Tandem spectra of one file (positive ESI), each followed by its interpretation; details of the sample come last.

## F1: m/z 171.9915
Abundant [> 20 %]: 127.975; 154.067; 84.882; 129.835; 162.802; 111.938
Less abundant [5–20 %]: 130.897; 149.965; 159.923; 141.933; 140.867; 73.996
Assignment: Likely inorganic or metal-containing ion. Retention 605 s. CE 35.

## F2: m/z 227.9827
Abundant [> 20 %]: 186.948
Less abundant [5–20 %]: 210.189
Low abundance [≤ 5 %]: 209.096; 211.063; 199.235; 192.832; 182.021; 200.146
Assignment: Likely inorganic or metal-containing ion. A better scan would help confirm this. Retention 449 s. CE 35.

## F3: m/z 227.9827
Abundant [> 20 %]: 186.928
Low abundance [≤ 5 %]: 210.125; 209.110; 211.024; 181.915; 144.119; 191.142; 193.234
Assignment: Likely inorganic or metal-containing ion. A better scan would help confirm this. Retention 384 s. CE 35.

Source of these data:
Listed for the study as a whole: Petroselinum crispum, blank sample
Instrument: LTQ-FT (Thermo Fisher Scientific)
Sample: treatment: greenhouse grown, 34S labeled; organism: Petroselinum crispum; tissue: shoot
Title: LC-MS analysis of parsley
